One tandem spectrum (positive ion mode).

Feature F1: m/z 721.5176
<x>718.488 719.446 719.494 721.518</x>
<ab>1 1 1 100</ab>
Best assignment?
Best ion formula, uncertain: C40H74NaO9+. This ion alone may not settle the call. Retention 7.8 min.

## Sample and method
Organism: Homo sapiens
Instrument: maXis
Preparation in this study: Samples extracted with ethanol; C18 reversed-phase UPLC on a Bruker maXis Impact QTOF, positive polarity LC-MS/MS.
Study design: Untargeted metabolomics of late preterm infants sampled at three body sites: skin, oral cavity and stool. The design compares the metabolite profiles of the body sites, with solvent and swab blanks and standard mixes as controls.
Clinical group: healthy late preterm infant
Material: oral cavity swab
Method: C18 RP-UPLC maXis Impact positive mode
Accession: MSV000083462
